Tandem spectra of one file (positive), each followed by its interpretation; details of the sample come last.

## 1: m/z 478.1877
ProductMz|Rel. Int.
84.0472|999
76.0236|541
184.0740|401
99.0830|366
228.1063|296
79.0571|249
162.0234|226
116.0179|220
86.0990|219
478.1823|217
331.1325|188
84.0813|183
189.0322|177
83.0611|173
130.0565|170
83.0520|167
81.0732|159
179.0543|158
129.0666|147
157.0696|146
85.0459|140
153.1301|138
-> Low-mass fragments fit 84.0813 C5H10N+, 83.0611 C4H7N2+. Possible markers: 84.0813 (lysine or pipecolate immonium). Formula: undetermined. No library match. Eluted at 2.5 min.

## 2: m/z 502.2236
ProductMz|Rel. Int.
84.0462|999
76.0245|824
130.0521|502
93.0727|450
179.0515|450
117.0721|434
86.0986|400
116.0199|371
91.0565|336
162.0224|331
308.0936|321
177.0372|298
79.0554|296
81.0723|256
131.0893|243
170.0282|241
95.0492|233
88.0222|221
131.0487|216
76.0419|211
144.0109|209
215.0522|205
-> C22H36N3O8S+; most likely C22H35N3O8S as [M+H]+. No structure assigned. Likely class: Carboxylic acids and derivatives. A better scan would help confirm this. Eluted at 2.6 min.
Chance of each structure for C22H35N3O8S [M+H]+: CCCCCC=CC=CC(CC(=O)O)SCC(NC(=O)CCC(N)C(=O)O)C(=O)NCC(=O)O (in silico) 0.10; none of these 0.90
Peak assignments: 177.0372 = C10H9OS+; 162.0224 = C5H8NO3S+; 144.0109 = C5H6NO2S+; 131.0893 = C7H15S+; 131.0487 = C9H7O+; 117.0721 = C6H13S+; 95.0492 = C6H7O+; 91.0565 = C4H11S+; 88.0222 = C3H6NS+; 79.0554 = C6H7+

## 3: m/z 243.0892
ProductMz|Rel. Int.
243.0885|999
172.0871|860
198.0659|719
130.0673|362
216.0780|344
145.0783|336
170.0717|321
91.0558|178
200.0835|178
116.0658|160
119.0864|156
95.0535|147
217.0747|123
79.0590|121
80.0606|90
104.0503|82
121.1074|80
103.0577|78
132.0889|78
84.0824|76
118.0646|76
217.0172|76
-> [M+H]+ of C12H10N4O2; best candidate, uncertain: lumichrome, Cc1cc2nc3[nH]c(=O)[nH]c(=O)c3nc2cc1C. Likely class: Pteridines and derivatives. Eluted at 2.6 min.
Chance of each structure for C12H10N4O2 [M+H]+: lumichrome, Cc1cc2nc3[nH]c(=O)[nH]c(=O)c3nc2cc1C 0.58; none of these 0.42
Peak assignments: 243.0885 = C12H11N4O2+ precursor; 216.0780 = C11H10N3O2+ (HCN lost); 200.0835 = C11H10N3O+ (HNCO lost); 198.0659 = C11H8N3O+ (CH3NO lost); 172.0871 = C10H10N3+ (C2HNO2 lost); 170.0717 = C10H8N3+ (C2H3NO2 lost); 119.0864 = C9H11+ (C3N4O2 lost); 118.0646 = C8H8N+ (C4H3N3O2 lost); 104.0503 = C7H6N+ (C5H5N3O2 lost); 91.0558 = C7H7+ (C5H4N4O2 lost)

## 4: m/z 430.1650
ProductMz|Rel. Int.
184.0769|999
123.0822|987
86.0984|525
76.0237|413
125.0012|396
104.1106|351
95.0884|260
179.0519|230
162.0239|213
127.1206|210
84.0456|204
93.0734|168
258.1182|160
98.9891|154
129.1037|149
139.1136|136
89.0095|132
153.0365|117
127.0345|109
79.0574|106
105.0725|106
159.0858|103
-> Low-mass fragments fit 129.1037 C6H13N2O+, 123.0822 C8H11O+, 84.0456 C4H6NO+. Possible markers: 84.0456 (glutamate or glutamine fragment). Formula: undetermined. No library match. Eluted at 2.6 min.

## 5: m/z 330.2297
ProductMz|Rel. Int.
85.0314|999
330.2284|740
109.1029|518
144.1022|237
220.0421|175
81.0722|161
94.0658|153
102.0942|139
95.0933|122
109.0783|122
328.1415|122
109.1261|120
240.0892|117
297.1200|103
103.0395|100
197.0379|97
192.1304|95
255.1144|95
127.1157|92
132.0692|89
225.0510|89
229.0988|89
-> Best ion formula, uncertain: C17H32NO5+. Much of the strong signal is not assigned to this ion. Eluted at 2.6 min.

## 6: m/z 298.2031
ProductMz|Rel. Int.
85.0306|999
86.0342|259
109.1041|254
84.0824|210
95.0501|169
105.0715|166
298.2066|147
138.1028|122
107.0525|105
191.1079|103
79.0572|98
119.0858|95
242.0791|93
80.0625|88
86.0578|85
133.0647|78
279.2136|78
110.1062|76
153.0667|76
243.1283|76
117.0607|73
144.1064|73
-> The ion is C16H28NO4+. A better scan would help confirm this. Much of the strong signal is not assigned to this ion. Eluted at 2.6 min.

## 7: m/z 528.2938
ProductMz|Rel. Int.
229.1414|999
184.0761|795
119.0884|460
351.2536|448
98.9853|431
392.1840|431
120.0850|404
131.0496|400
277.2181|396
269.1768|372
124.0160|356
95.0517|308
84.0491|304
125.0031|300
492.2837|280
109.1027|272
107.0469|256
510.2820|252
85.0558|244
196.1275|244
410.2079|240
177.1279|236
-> Mass differences fit H2O to 510.2820. Low-mass fragments fit 109.1027 C8H13+. Formula: undetermined. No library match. Eluted at 2.6 min.

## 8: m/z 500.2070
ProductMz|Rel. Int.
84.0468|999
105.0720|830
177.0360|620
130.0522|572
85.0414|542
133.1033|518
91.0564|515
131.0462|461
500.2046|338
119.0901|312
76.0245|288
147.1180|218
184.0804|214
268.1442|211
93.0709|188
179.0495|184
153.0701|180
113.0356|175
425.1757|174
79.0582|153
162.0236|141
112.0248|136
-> Mass differences fit C2H5NO2 to 425.1757. Low-mass fragments fit 93.0709 C7H9+, 85.0414 C3H5N2O+. Formula: undetermined. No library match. Eluted at 2.6 min.

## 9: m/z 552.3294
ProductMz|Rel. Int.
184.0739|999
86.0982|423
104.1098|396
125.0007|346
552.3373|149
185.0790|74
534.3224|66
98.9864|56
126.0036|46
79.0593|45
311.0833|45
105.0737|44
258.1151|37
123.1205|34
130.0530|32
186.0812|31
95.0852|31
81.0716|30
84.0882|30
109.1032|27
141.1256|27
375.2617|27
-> Tentatively the lipid PC 18:1;O (C26H50NO9P, [M+H]+). Eluted at 2.7 min.
Peak assignments: 534.3224 = C26H49NO8P+ (H2O lost); 184.0739 = C5H15NO4P+; 125.0007 = C2H6O4P+

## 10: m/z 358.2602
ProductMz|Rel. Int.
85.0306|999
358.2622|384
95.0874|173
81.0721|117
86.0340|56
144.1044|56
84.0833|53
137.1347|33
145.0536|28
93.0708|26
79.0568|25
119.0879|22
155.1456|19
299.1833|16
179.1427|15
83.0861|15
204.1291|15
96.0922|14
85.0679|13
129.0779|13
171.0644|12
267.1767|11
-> Best ion formula, uncertain: C19H36NO5+. A better scan would help confirm this. Much of the strong signal is not assigned to this ion. Eluted at 2.8 min.

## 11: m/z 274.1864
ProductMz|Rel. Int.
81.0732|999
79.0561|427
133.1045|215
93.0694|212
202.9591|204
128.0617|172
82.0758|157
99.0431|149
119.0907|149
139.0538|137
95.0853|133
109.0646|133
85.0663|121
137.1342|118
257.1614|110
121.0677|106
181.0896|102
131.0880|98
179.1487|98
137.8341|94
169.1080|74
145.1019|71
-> Best ion formula, uncertain: C14H28NO2S+. A better scan would help confirm this. Much of the strong signal is not assigned to this ion. Eluted at 2.8 min.

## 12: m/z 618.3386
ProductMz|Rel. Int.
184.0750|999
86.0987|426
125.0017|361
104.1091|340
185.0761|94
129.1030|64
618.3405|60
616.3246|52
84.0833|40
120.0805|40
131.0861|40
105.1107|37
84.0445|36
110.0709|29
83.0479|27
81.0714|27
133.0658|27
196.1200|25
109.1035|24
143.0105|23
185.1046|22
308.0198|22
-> Tentatively the lipid PC 22:4;O2 (C30H52NO10P, [M+H]+). A better scan would help confirm this. Eluted at 2.8 min.
Peak assignments: 618.3405 = C30H53NO10P+ precursor; 131.0861 = C10H11+; 120.0805 = C8H10N+

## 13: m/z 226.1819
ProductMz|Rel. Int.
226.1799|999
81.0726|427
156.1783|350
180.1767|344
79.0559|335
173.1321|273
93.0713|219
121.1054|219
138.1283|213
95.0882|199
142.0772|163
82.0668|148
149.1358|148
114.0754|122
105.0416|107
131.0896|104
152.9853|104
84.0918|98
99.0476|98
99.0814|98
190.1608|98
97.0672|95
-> Best ion formula, uncertain: C13H24NO2+. Eluted at 2.8 min.

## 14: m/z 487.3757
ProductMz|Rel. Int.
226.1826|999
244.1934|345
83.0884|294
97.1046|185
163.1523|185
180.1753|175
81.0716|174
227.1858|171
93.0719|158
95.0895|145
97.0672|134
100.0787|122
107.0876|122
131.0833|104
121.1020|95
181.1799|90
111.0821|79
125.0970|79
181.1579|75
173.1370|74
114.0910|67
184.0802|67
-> The ion is C26H51N2O6+. This ion alone may not settle the call. Eluted at 2.8 min.

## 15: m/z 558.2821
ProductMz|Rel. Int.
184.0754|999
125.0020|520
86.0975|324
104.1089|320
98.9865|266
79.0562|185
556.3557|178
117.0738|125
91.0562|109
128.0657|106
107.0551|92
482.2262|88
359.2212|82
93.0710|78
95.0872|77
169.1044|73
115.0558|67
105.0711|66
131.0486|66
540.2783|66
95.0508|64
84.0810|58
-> Low-mass fragments fit 95.0872 C7H11+, 95.0508 C6H7O+, 93.0710 C7H9+, 86.0975 C5H12N+, 84.0810 C5H10N+. Formula: undetermined. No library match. Eluted at 2.9 min.

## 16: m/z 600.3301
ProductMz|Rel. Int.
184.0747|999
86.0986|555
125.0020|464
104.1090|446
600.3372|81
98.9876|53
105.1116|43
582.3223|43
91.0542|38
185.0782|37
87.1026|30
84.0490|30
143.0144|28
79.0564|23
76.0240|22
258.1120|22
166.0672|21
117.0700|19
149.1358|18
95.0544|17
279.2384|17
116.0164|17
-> Best ion formula, uncertain: C30H51NO9P+. This ion alone may not settle the call. Eluted at 2.9 min.
Peak assignments: 600.3372 = C30H51NO9P+ precursor; 582.3223 = C30H49NO8P+ (H2O lost)

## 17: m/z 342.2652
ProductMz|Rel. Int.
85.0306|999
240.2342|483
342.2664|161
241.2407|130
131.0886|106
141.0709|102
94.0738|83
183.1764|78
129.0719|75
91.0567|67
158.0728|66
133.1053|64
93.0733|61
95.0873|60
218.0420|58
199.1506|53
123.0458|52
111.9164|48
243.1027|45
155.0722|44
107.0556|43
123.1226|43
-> The ion is C19H36NO4+. A better scan would help confirm this. Much of the strong signal is not assigned to this ion. Eluted at 3.0 min.

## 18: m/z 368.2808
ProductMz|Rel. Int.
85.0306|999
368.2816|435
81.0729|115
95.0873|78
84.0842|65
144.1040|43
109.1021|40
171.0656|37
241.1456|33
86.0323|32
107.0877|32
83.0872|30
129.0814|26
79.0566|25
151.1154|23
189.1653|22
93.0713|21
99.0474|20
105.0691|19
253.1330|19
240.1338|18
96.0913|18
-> The ion is C21H38NO4+. A better scan would help confirm this. Much of the strong signal is not assigned to this ion. Eluted at 3.0 min.

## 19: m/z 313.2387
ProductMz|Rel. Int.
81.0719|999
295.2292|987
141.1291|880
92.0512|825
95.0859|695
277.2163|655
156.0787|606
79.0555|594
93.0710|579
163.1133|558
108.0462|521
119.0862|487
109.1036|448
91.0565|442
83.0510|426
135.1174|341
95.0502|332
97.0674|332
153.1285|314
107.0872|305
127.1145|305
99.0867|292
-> Best ion formula, uncertain: C18H33O4+. Likely class: Fatty Acyls. Eluted at 3.0 min.
Peak assignments: 295.2292 = C18H31O3+ (H2O lost); 277.2163 = C18H29O2+ (2 H2O lost); 163.1133 = C11H15O+ (C7H18O3 lost); 153.1285 = C10H17O+ (C8H16O3 lost); 141.1291 = C9H17O+ (C9H16O3 lost); 135.1174 = C10H15+ (C8H18O4 lost); 119.0862 = C9H11+ (C9H22O4 lost); 107.0872 = C8H11+; 95.0859 = C7H11+; 95.0502 = C6H7O+; 93.0710 = C7H9+; 79.0555 = C6H7+

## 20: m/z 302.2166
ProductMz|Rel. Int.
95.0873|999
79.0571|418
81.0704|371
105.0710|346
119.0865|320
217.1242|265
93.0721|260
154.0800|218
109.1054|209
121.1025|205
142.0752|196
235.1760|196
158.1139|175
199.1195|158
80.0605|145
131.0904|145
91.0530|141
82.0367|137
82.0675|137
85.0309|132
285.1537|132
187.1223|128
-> Low-mass fragments fit 81.0704 C6H9+. Formula: undetermined. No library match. Eluted at 3.0 min.

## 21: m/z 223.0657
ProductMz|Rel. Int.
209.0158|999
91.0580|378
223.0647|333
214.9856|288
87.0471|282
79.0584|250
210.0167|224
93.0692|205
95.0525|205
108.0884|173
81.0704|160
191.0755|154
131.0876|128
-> Best ion formula, uncertain: C9H19S3+. A better scan would help confirm this. Much of the strong signal is not assigned to this ion. Eluted at 3.0 min.

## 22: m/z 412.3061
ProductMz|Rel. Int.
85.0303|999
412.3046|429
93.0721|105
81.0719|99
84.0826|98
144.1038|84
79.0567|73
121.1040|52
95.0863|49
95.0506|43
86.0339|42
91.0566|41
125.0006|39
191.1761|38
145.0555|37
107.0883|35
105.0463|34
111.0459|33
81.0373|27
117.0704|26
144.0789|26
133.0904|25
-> The ion is C23H42NO5+. A better scan would help confirm this. Much of the strong signal is not assigned to this ion. Eluted at 3.0 min.

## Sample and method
Source: Mus musculus
Instrument: maXis
Preparation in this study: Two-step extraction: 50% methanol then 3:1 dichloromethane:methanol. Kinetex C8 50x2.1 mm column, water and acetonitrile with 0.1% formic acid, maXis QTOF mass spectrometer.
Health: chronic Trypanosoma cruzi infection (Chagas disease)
Material: heart tissue
Data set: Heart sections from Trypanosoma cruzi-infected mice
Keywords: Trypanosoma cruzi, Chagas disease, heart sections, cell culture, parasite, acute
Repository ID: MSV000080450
